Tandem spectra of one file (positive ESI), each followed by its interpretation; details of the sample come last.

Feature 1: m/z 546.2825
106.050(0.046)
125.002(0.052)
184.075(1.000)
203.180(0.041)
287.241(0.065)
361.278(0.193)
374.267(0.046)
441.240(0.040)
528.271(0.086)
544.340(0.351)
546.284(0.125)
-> Probably LPS 20:4, C26H44NO9P, as [M+H]+. Confidence 0.88. Retention 226 s.

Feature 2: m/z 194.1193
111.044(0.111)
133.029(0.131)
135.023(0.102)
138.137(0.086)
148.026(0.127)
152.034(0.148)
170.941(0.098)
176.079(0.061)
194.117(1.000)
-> Tentative composition C11H16NO2+. This scan alone may not settle the call. Retention 238 s.

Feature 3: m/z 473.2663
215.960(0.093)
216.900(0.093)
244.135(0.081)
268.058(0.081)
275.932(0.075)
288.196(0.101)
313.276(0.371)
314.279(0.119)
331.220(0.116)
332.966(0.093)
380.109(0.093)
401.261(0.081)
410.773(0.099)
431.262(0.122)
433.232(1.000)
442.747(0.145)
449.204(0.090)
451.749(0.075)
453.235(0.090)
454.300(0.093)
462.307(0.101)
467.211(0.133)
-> Tentative composition C26H42KO5+. This ion alone may not settle the call. Retention 242 s.

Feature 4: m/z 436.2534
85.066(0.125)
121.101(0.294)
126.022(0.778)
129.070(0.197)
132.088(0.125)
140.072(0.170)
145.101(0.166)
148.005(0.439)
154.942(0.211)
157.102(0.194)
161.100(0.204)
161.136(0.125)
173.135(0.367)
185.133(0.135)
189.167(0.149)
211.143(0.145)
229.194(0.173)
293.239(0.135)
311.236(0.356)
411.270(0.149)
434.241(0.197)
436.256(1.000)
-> Low-mass fragments fit 173.135 C13H17+, 157.102 C12H13+. No formula scored well. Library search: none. Retention 251 s.

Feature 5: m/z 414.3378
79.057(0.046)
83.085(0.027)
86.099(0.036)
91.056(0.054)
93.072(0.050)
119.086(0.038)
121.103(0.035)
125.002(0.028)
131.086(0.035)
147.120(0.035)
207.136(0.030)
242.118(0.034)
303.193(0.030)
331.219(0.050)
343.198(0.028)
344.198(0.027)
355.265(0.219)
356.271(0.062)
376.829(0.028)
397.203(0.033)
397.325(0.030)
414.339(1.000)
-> Mass differences fit C3H9N to 355.265. Peaks explained: 355.265 C24H35O2+, 119.086 C9H11+, 93.072 C7H9+, 91.056 C7H7+. Tentative composition C27H44NO2+. Retention 271 s.

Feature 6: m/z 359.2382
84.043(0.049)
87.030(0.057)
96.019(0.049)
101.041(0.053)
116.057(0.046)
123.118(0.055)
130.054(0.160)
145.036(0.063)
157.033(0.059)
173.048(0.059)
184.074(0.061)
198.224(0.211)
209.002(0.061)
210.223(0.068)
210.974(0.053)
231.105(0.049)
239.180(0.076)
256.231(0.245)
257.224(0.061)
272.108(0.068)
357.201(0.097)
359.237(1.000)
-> Low-mass fragments fit 123.118 C9H15+, 96.019 C3H2N3O+. No formula scored well. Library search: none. Retention 271 s.

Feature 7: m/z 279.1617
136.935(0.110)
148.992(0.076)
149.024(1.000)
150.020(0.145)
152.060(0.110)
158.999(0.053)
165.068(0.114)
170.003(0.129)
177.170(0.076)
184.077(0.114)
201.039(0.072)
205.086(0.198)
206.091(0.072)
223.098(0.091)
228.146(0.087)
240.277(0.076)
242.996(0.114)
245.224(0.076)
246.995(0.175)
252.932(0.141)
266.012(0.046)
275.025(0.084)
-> Likely formula C16H22O4 ([M+H]+, ion C16H23O4+). Likely class: Benzene and substituted derivatives. Confidence 0.70. Retention 282 s.
Chance of each structure for C16H22O4 [M+H]+: Dibutyl phthalate, CCCCOC(=O)c1ccccc1C(=O)OCCCC (0.23); not listed (0.77)

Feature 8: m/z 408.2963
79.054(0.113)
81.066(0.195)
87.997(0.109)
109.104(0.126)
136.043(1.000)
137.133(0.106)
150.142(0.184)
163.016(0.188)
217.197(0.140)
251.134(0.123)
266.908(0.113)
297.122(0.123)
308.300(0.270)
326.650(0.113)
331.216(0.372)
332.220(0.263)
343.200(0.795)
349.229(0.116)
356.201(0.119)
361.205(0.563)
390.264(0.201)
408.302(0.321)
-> No formula scored well. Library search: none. Retention 284 s.

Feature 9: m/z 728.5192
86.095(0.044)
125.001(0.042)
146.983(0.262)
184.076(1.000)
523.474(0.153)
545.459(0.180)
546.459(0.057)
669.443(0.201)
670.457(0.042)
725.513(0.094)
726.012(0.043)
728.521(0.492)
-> Tentative composition C38H76NNaO8P+. Likely class: Glycerophospholipids. Confidence 0.87. Retention 309 s.

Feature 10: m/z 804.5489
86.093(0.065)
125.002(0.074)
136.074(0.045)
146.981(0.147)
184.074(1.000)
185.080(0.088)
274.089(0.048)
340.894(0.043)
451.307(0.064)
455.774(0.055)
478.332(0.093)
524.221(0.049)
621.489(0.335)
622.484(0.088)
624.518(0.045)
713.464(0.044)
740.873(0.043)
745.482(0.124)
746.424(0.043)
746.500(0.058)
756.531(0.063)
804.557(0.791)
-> Mass differences fit C3H9N to 745.482. Probably PC 38:7, C46H78NO8P, as [M+H]+. Confidence 0.87. Retention 329 s.

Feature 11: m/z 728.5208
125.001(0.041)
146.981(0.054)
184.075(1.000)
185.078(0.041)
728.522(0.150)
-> Tentative composition C38H76NNaO8P+. Likely class: Glycerophospholipids. Confidence 0.87. Retention 352 s.

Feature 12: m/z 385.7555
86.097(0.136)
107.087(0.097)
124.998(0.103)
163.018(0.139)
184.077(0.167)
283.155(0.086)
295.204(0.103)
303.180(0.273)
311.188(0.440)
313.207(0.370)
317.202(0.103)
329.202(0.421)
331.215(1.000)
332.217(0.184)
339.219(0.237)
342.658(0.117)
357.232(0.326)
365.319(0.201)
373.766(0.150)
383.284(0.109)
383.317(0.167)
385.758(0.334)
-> Low-mass fragments fit 107.087 C8H11+, 86.097 C5H12N+. No formula scored well. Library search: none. Retention 361 s.

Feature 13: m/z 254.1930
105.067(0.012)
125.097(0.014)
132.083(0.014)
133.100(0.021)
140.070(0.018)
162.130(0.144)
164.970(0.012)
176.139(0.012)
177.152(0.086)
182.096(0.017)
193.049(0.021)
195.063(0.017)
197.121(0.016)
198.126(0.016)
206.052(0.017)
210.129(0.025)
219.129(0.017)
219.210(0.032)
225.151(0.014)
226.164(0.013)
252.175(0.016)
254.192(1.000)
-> Low-mass fragments fit 162.130 C11H16N+. Tentative formulas, best first: C18H24N+ 0.46. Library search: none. Retention 374 s.

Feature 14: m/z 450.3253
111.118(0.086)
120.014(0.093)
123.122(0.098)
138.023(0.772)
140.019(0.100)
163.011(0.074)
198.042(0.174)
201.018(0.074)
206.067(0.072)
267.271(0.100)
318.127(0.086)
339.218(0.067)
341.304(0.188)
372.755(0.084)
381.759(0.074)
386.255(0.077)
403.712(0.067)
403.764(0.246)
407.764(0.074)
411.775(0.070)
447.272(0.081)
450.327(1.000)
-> Low-mass fragments fit 111.118 C8H15+. No formula scored well. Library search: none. Retention 381 s.

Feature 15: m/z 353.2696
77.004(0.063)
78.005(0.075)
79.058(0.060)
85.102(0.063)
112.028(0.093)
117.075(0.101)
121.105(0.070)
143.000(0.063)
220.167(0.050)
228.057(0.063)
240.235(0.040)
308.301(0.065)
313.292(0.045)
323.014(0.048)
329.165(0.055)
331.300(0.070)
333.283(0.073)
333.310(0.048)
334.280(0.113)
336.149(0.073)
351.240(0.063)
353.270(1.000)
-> Tentative composition C19H38NaO4+. This ion alone may not settle the call. Retention 382 s.

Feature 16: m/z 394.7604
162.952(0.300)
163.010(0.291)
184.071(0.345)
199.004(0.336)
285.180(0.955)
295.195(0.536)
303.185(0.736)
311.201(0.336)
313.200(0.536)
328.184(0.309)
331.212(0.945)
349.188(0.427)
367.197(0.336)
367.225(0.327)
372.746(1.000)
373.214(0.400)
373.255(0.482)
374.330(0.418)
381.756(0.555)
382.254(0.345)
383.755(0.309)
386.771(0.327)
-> No formula scored well. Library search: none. Retention 430 s.

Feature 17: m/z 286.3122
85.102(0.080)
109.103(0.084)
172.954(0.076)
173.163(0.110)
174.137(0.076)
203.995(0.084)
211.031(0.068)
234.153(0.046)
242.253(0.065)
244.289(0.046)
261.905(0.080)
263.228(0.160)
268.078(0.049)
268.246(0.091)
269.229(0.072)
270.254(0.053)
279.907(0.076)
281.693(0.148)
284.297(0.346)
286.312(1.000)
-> Low-mass fragments fit 85.102 C6H13+. No formula scored well. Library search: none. Retention 465 s.

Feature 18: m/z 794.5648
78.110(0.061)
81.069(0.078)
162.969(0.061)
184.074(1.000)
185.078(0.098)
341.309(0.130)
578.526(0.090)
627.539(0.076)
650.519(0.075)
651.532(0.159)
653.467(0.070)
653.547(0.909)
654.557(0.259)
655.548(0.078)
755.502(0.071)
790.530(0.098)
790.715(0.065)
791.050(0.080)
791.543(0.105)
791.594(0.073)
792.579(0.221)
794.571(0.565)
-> Mass differences fit C2H8NO4P to 653.547. Assigned ions: 341.309 C21H41O3+, 184.074 C5H15NO4P+. Tentative composition C45H81NO8P+. Likely class: Glycerophospholipids. Confidence 0.74. Retention 471 s.

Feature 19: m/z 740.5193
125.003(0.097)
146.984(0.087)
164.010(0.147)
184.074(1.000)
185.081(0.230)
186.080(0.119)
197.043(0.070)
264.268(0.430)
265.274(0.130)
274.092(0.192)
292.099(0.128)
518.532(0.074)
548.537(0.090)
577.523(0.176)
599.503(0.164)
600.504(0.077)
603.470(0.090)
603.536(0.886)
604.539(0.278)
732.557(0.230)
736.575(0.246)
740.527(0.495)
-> Mass differences fit C2H8NO4P to 599.503. Main product ions: 577.523 C37H69O4+, 185.081 C9H13O4+, 184.074 C5H15NO4P+. Tentative composition C41H75NO8P+. Likely class: Glycerophospholipids. Confidence 0.79. Retention 482 s.

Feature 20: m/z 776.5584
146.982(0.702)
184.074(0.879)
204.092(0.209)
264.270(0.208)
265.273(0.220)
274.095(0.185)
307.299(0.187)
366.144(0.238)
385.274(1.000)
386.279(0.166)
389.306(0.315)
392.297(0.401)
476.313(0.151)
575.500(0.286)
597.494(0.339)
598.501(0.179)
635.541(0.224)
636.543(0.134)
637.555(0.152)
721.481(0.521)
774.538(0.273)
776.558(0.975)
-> Mass differences fit C2H8NO4P to 635.541. Tentative composition C45H79NO7P+. Likely class: Glycerophospholipids. Confidence 0.73. Retention 501 s.

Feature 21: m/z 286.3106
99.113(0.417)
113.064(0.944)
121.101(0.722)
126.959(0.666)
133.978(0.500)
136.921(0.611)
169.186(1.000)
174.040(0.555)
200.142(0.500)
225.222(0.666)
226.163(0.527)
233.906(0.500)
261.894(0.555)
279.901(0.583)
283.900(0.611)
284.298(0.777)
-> Tentative composition C18H40NO+. Retention 528 s.

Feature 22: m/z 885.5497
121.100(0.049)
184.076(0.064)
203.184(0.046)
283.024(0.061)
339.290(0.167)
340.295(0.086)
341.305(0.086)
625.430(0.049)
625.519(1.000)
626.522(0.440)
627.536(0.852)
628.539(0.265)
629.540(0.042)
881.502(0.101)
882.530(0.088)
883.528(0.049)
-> Likely formula C47H81O13P ([M+H]+, ion C47H82O13P+). Likely class: Glycerophospholipids. Confidence 0.74. Retention 560 s.

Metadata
Organism: Mus musculus
Acquired on: Bruker impact HD (Q-TOF)
Preparation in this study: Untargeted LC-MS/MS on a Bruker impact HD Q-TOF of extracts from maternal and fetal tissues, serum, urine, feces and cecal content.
Time: embryonic day 17.5
Material: fetal brain
Title: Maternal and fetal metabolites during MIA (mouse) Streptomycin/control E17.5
